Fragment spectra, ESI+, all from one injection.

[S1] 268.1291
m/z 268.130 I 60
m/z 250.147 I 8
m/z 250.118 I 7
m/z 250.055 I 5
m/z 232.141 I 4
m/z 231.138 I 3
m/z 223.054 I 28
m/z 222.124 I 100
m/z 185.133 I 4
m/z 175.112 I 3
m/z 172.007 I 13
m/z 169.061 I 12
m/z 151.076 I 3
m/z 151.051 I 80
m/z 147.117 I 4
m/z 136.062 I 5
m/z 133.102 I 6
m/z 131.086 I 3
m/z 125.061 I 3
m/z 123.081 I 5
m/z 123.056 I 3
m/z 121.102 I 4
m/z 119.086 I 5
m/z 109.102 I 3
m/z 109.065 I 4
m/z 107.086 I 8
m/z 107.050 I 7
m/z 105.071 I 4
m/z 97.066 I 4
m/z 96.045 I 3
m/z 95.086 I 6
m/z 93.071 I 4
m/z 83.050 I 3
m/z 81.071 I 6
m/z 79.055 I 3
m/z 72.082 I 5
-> Ion C12H18N3O4+, likely [M+H]+ of C12H17N3O4; structure open. Retention 10.8 min.
Peak formulas, by exact mass: 72.082: C4H10N+ (loss of C8H8N2O4) | 81.071: C6H9+ (loss of C6H9N3O4) | 95.086: C7H11+ (loss of C5H7N3O4) | 97.066: C6H9O+ (loss of C6H9N3O3) | 105.071: C8H9+ (loss of C4H9N3O4) | 107.050: C7H7O+ (loss of C5H11N3O3) | 107.086: C8H11+ (loss of C4H7N3O4) | 119.086: C9H11+ (loss of C3H7N3O4) | 123.081: C8H11O+ (loss of C4H7N3O3) | 133.102: C10H13+ (loss of C2H5N3O4) | 151.051: C7H7N2O2+ (loss of C5H11NO2) | 169.061: C7H9N2O3+ (loss of C5H9NO) | 222.124: C11H16N3O2+ (loss of CH2O2) | 268.130: precursor

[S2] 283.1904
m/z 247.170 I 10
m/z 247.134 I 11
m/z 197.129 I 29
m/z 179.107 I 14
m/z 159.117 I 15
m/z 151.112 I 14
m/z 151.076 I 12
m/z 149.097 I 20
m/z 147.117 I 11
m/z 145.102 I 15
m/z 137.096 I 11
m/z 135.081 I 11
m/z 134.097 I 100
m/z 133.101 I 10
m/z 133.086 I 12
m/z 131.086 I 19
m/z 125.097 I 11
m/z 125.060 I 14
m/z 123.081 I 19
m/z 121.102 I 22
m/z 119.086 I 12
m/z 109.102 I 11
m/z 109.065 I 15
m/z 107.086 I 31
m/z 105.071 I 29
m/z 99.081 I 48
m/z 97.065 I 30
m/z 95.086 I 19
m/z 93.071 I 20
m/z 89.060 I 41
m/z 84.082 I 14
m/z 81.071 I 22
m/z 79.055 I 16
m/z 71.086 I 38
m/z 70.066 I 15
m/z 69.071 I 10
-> Mass differences fit 2 H2O to 247.170. Small ions: 147.117 C11H15+, 134.097 C9H12N+, 133.101 C10H13+, 121.102 C9H13+, 119.086 C9H11+, 109.102 C8H13+, 109.065 C7H9O+, 107.086 C8H11+, 105.071 C8H9+, 99.081 C6H11O+, 97.065 C6H9O+, 95.086 C7H11+, 93.071 C7H9+, 89.060 C4H9O2+, 84.082 C5H10N+, 81.071 C6H9+, 79.055 C6H7+, 71.086 C5H11+, 70.066 C4H8N+, 69.071 C5H9+. Retention 10.9 min.

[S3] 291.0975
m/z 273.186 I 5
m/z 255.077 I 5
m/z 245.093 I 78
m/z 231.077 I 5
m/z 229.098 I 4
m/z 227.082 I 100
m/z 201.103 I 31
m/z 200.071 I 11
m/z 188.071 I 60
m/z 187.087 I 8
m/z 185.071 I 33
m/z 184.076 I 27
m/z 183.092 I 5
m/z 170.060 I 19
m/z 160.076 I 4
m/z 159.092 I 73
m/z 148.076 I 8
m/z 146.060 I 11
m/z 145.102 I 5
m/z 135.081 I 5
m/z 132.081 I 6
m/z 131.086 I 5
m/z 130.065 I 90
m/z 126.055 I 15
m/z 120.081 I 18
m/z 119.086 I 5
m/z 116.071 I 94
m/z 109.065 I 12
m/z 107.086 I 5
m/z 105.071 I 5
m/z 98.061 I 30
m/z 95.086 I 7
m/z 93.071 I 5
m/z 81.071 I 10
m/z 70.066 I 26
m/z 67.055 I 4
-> Likely Malonyltryptophan, O=C(O)CC(=O)NC(Cc1c[nH]c2ccccc12)C(=O)O or a close isomer (C14H14N2O5, [M+H]+). Retention 10.9 min.
Chance of each structure for C14H14N2O5 [M+H]+: Malonyltryptophan, O=C(O)CC(=O)NC(Cc1c[nH]c2ccccc12)C(=O)O 21% | not listed 79%
Peak formulas, by exact mass: 67.055: C5H7+ | 70.066: C4H8N+ | 81.071: C6H9+ | 93.071: C7H9+ (loss of C7H6N2O5) | 95.086: C7H11+ (loss of C7H4N2O5) | 98.061: C5H8NO+ (loss of C9H7NO4) | 105.071: C8H9+ (loss of C6H6N2O5) | 107.086: C8H11+ (loss of C6H4N2O5) | 109.065: C7H9O+ (loss of C7H6N2O4) | 116.071: C5H10NO2+ (loss of C9H5NO3) | 119.086: C9H11+ (loss of C5H4N2O5) | 120.081: C8H10N+ (loss of C6H5NO5) | 126.055: C6H8NO2+ (loss of C8H7NO3) | 130.065: C9H8N+ (loss of C5H7NO5) | 131.086: C10H11+ (loss of C4H4N2O5) | 132.081: C9H10N+ (loss of C5H5NO5) | 135.081: C9H11O+ (loss of C5H4N2O4) | 145.102: C11H13+ (loss of C3H2N2O5) | 146.060: C9H8NO+ (loss of C5H7NO4) | 148.076: C9H10NO+ (loss of C5H5NO4) | 159.092: C10H11N2+ (loss of C4H4O5) | 160.076: C10H10NO+ (loss of C4H5NO4) | 170.060: C11H8NO+ (loss of C3H7NO4) | 183.092: C12H11N2+ (loss of C2H4O5) | 184.076: C12H10NO+ (loss of C2H5NO4) | 185.071: C11H9N2O+ (loss of C3H6O4) | 187.087: C11H11N2O+ (loss of C3H4O4) | 188.071: C11H10NO2+ (loss of C3H5NO3) | 200.071: C12H10NO2+ (loss of C2H5NO3) | 201.103: C12H13N2O+ (loss of C2H2O4) | 227.082: C13H11N2O2+ (loss of CH2O2 + H2O) | 229.098: C13H13N2O2+ (loss of CH2O3) | 231.077: C12H11N2O3+ (loss of C2H4O2) | 245.093: C13H13N2O3+ (loss of CH2O2) | 255.077: C14H11N2O3+ (loss of 2 H2O)

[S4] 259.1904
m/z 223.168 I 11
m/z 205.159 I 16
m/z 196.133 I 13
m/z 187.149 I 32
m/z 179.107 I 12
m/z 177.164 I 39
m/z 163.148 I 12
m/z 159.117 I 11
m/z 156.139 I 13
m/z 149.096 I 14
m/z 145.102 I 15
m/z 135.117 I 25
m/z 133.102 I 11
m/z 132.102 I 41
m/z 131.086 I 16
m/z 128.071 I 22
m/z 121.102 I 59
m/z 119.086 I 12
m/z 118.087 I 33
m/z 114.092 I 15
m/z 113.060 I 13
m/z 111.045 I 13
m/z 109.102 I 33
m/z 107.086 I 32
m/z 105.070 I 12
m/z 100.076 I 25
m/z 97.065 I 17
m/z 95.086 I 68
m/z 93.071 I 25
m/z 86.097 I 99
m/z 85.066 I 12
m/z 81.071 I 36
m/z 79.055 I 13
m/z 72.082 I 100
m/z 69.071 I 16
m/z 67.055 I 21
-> Mass differences fit 3 H2O to 205.159. Small ions: 113.060 C6H9O2+, 109.102 C8H13+, 97.065 C6H9O+, 95.086 C7H11+, 86.097 C5H12N+, 85.066 C5H9O+, 81.071 C6H9+, 72.082 C4H10N+, 69.071 C5H9+, 67.055 C5H7+. Retention 10.9 min.

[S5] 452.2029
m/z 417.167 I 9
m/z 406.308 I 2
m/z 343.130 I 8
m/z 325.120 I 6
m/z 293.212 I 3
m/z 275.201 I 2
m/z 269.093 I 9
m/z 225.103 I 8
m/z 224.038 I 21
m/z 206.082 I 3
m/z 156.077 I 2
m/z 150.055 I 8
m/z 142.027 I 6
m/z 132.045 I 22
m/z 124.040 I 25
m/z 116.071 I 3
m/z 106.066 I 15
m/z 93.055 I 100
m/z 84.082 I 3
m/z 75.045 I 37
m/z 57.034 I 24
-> Ion C21H30N3O8+, likely [M+NH4]+ of C21H26N2O8; structure open. A better scan would help confirm this. Retention 10.9 min.
Chance of each structure for C21H26N2O8 [M+NH4]+: O=C(Nc1ccc(Cc2ccc(NC(=O)OCC(O)CO)cc2)cc1)OCC(O)CO (in silico) 17% | O=C(Nc1ccc(Cc2ccc(NC(=O)OC(CO)CO)cc2)cc1)OC(CO)CO 5% | not listed 78%
Peak formulas, by exact mass: 57.034: C3H5O+ | 75.045: C3H7O2+ | 93.055: C3H9O3+ | 106.066: C7H8N+ | 124.040: C6H6NO2+ | 132.045: C8H6NO+ | 150.055: C8H8NO2+ | 225.103: C14H13N2O+ | 325.120: C18H17N2O4+ (loss of C3H13NO4) | 343.130: C18H19N2O5+ (loss of C3H11NO3) | 417.167: C21H25N2O7+ (loss of H2O + NH3)

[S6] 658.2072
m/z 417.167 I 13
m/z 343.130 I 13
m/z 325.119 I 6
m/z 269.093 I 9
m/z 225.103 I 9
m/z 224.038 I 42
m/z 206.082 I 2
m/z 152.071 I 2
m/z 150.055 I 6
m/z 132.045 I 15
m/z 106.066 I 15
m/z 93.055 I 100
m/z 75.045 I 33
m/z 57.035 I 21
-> Small ions: 106.066 C7H8N+, 93.055 C3H9O3+, 75.045 C3H7O2+, 57.035 C3H5O+. Retention 10.9 min.

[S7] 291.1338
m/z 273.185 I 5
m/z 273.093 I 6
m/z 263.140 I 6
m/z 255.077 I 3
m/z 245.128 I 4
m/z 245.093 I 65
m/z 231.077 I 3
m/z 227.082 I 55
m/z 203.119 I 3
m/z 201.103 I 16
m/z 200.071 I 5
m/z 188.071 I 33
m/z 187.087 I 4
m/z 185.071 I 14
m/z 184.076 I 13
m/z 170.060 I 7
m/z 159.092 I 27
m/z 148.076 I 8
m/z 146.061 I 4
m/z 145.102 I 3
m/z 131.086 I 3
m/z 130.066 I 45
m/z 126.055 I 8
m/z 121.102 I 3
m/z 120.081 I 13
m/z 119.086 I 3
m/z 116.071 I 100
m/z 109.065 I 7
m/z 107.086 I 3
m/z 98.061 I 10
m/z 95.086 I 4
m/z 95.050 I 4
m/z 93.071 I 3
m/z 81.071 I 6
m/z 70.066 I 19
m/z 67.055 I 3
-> Best ion formula, uncertain: C15H19N2O4+. A better scan would help confirm this. Retention 10.9 min.
Peak formulas, by exact mass: 70.066: C4H8N+ | 81.071: C6H9+ | 95.086: C7H11+ (loss of C8H8N2O4) | 98.061: C5H8NO+ (loss of C10H11NO3) | 109.065: C7H9O+ (loss of C8H10N2O3) | 116.071: C5H10NO2+ (loss of C10H9NO2) | 120.081: C8H10N+ (loss of C7H9NO4) | 126.055: C6H8NO2+ (loss of C9H11NO2) | 130.066: C9H8N+ (loss of C6H11NO4) | 148.076: C9H10NO+ (loss of C6H9NO3) | 159.092: C10H11N2+ (loss of C5H8O4) | 170.060: C11H8NO+ (loss of C4H11NO3) | 184.076: C12H10NO+ (loss of C3H9NO3) | 185.071: C11H9N2O+ (loss of C4H10O3) | 187.087: C11H11N2O+ (loss of C4H8O3) | 188.071: C11H10NO2+ (loss of C4H9NO2) | 200.071: C12H10NO2+ (loss of C3H9NO2) | 201.103: C12H13N2O+ (loss of C3H6O3) | 227.082: C13H11N2O2+ (loss of C2H8O2) | 245.093: C13H13N2O3+ (loss of C2H6O) | 263.140: C14H19N2O3+ (loss of CO)

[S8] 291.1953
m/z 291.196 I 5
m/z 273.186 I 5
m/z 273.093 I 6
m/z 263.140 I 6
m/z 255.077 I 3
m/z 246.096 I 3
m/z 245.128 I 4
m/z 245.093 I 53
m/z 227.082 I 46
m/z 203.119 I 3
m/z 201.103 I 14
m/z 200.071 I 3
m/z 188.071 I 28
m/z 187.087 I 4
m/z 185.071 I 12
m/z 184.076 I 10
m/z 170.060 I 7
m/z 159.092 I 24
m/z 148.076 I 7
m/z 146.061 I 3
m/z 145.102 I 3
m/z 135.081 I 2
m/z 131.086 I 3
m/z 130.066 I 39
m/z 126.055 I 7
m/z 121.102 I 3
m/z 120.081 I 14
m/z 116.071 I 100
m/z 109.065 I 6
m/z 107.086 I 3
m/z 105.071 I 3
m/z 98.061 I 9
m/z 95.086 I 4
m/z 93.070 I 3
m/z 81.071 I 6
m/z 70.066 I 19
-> Small ions: 109.065 C7H9O+, 98.061 C5H8NO+, 81.071 C6H9+, 70.066 C4H8N+. Retention 10.9 min.

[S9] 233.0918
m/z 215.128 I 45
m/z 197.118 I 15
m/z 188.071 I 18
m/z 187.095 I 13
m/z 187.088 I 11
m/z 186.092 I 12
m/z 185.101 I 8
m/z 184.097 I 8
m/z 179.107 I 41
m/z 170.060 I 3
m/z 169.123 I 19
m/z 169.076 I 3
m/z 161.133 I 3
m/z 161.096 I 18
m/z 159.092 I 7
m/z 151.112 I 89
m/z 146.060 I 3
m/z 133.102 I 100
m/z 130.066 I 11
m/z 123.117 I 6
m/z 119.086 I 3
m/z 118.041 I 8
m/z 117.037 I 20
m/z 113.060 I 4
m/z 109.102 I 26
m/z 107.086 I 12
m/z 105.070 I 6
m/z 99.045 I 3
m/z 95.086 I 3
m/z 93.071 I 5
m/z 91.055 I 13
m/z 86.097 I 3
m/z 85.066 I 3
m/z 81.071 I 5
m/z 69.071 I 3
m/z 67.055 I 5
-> Mass differences fit CH3NO to 188.071, CH2O2 to 187.088. Small ions: 159.092 C10H11N2+, 133.102 C10H13+, 130.066 C9H8N+, 109.102 C8H13+, 107.086 C8H11+, 105.070 C8H9+, 93.071 C7H9+, 91.055 C7H7+, 81.071 C6H9+, 67.055 C5H7+. Retention 10.9 min.

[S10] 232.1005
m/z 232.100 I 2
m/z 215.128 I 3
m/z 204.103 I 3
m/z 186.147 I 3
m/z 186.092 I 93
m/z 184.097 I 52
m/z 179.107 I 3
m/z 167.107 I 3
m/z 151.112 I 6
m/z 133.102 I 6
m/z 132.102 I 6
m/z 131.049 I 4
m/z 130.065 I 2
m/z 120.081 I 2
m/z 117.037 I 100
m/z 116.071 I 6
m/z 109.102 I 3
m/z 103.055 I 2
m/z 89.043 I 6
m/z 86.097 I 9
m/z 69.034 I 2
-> [M+H]+ of C10H17NO3S; best candidate, uncertain: 1-(4-methylsulfanylbutanoyl)pyrrolidine-2-carboxylic acid, CSCCCC(=O)N1CCCC1C(=O)O. This spectrum alone may not be enough to confirm it. Retention 10.9 min.
Chance of each structure for C10H17NO3S [M+H]+: 1-(4-methylsulfanylbutanoyl)pyrrolidine-2-carboxylic acid, CSCCCC(=O)N1CCCC1C(=O)O 53% | not listed 47%
Peak formulas, by exact mass: 86.097: C5H12N+ (loss of C5H6O3S) | 89.043: C4H9S+ (loss of C6H9NO3) | 116.071: C5H10NO2+ (loss of C5H8OS) | 117.037: C5H9OS+ (loss of C5H9NO2) | 131.049: C9H7O+ (loss of CH11NO2S) | 132.102: C6H14NO2+ (loss of C4H4OS) | 133.102: C10H13+ (loss of H5NO3S) | 151.112: C10H15O+ (loss of H3NO2S) | 184.097: C9H14NO3+ (loss of CH4S) | 232.100: precursor

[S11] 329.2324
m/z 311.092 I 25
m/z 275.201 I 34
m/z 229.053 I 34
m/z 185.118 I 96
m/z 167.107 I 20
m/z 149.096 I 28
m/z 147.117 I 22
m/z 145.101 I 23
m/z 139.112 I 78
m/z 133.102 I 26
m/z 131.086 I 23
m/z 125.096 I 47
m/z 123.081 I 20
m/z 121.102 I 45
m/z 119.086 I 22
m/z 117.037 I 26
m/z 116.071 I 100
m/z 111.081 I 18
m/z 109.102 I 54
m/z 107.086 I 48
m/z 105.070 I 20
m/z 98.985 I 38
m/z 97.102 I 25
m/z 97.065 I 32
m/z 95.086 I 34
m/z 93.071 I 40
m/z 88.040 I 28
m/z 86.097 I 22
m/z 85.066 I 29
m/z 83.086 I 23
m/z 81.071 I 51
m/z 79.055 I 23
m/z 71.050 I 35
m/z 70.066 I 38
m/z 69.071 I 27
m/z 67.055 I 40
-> Mass differences fit 3 H2O to 275.201. Small ions: 121.102 C9H13+, 119.086 C9H11+, 116.071 C5H10NO2+, 111.081 C7H11O+, 109.102 C8H13+, 107.086 C8H11+, 105.070 C8H9+, 97.102 C7H13+, 97.065 C6H9O+, 95.086 C7H11+, 93.071 C7H9+, 88.040 C3H6NO2+, 86.097 C5H12N+, 85.066 C5H9O+, 83.086 C6H11+, 81.071 C6H9+, 79.055 C6H7+, 71.050 C4H7O+, 70.066 C4H8N+, 69.071 C5H9+, 67.055 C5H7+. Retention 10.9 min.

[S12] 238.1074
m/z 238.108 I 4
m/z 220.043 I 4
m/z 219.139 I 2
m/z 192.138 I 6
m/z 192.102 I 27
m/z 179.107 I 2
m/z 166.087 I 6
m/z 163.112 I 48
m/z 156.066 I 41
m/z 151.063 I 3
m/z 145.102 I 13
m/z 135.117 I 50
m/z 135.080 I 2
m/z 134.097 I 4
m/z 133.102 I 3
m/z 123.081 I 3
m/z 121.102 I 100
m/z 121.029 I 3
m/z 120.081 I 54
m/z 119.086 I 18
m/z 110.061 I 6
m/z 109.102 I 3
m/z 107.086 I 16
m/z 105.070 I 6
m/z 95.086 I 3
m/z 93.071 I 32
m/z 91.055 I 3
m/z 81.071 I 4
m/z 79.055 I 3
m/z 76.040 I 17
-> [M+H]+ of C12H15NO4; best candidate, uncertain: N-lactoyl-phenylalanine, CC(O)C(=O)NC(Cc1ccccc1)C(=O)O. Class: Carboxylic acids and derivatives. A better scan would help confirm this. Retention 10.9 min.
Chance of each structure for C12H15NO4 [M+H]+: N-lactoyl-phenylalanine, CC(O)C(=O)NC(Cc1ccccc1)C(=O)O 53% | 3-hydroxypropionyl phenylalanine, O=C(CCO)NC(Cc1ccccc1)C(=O)O 6% | not listed 41%
Peak formulas, by exact mass: 76.040: C2H6NO2+ (loss of C10H10O2) | 93.071: C7H9+ (loss of C5H7NO4) | 105.070: C8H9+ (loss of C4H7NO4) | 107.086: C8H11+ (loss of C4H5NO4) | 110.061: C6H8NO+ (loss of C6H8O3) | 119.086: C9H11+ (loss of C3H5NO4) | 120.081: C8H10N+ (loss of C4H6O4) | 121.102: C9H13+ (loss of C3H3NO4) | 134.097: C9H12N+ (loss of C3H4O4) | 135.117: C10H15+ (loss of C2HNO4) | 145.102: C11H13+ (loss of CH3NO4) | 156.066: C7H10NO3+ (loss of C5H6O) | 163.112: C11H15O+ (loss of CHNO3) | 166.087: C9H12NO2+ (loss of C3H4O2) | 192.102: C11H14NO2+ (loss of CH2O2) | 238.108: precursor

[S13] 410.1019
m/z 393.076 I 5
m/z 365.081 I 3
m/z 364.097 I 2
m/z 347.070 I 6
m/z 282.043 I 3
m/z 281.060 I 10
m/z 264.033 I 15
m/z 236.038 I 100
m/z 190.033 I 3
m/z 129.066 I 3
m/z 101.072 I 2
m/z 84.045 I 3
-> Ion C17H20N3O7S+, likely [M+H]+ of C17H19N3O7S; structure open. Class: Carboxylic acids and derivatives. Retention 10.9 min.
Peak formulas, by exact mass: 236.038: C11H10NO3S+ (loss of C6H10N2O4) | 264.033: C12H10NO4S+ (loss of C5H10N2O3) | 281.060: C12H13N2O4S+ (loss of C5H7NO3) | 347.070: C16H15N2O5S+ (loss of CH5NO2) | 393.076: C17H17N2O7S+ (loss of NH3)

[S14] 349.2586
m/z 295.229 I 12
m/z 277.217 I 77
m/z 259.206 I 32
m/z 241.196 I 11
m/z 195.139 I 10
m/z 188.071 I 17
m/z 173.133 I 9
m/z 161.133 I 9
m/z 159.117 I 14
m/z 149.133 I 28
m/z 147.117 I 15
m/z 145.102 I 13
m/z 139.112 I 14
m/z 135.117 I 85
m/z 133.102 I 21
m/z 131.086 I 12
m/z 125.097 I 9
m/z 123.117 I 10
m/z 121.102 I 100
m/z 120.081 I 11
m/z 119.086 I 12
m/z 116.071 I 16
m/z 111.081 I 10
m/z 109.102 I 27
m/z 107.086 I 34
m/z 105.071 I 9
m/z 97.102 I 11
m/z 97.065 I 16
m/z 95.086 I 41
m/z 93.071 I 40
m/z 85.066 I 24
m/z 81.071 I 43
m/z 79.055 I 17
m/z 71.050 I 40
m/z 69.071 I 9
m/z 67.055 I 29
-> Mass differences fit 3 H2O to 295.229. Small ions: 149.133 C11H17+, 147.117 C11H15+, 145.102 C11H13+, 135.117 C10H15+, 133.102 C10H13+, 131.086 C10H11+, 123.117 C9H15+, 121.102 C9H13+, 120.081 C8H10N+, 119.086 C9H11+, 116.071 C5H10NO2+, 111.081 C7H11O+, 109.102 C8H13+, 107.086 C8H11+, 105.071 C8H9+, 97.102 C7H13+, 97.065 C6H9O+, 95.086 C7H11+, 93.071 C7H9+, 85.066 C5H9O+, 81.071 C6H9+, 79.055 C6H7+, 71.050 C4H7O+, 69.071 C5H9+, 67.055 C5H7+. Retention 10.9 min.

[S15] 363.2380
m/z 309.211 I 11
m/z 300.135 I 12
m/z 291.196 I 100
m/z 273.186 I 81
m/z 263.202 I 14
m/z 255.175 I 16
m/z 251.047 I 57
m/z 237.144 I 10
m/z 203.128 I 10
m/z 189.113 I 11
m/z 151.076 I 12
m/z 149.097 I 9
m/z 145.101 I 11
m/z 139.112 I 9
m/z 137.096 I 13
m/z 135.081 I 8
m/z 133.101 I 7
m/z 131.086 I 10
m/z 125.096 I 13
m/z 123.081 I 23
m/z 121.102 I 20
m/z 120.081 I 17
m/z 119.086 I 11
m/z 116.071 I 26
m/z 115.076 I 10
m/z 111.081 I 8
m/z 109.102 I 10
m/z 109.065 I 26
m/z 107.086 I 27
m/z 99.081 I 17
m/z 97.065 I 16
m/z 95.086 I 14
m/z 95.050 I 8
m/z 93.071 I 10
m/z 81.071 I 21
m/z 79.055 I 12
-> Small ions: 145.101 C11H13+, 133.101 C10H13+, 131.086 C10H11+, 121.102 C9H13+, 120.081 C8H10N+, 119.086 C9H11+, 116.071 C5H10NO2+, 111.081 C7H11O+, 109.102 C8H13+, 109.065 C7H9O+, 107.086 C8H11+, 99.081 C6H11O+, 97.065 C6H9O+, 95.086 C7H11+, 95.050 C6H7O+, 93.071 C7H9+, 81.071 C6H9+, 79.055 C6H7+. Retention 10.9 min.

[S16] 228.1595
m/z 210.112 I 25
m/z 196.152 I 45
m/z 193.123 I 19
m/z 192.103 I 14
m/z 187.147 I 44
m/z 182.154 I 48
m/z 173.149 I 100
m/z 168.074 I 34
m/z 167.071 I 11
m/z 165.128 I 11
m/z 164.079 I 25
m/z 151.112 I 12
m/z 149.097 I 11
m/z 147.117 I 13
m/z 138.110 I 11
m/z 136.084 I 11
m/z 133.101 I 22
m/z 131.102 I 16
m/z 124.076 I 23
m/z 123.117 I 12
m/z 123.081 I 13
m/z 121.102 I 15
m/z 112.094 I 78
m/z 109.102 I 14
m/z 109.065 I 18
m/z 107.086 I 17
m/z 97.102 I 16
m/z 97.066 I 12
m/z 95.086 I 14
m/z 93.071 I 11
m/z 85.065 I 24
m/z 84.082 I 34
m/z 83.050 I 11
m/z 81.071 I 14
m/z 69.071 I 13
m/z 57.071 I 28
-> Best ion formula, uncertain: C12H22NO3+. A better scan would help confirm this. Retention 10.9 min.

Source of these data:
Organism or sample type: Mus musculus
MS platform: Q-Exactive
Study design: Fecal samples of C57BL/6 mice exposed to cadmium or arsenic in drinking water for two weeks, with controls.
Time: 2 weeks exposure
Material: feces
Strain: C57BL/6
Method: nanoLC Q-Exactive positive DDA
Medium: drinking water
Study: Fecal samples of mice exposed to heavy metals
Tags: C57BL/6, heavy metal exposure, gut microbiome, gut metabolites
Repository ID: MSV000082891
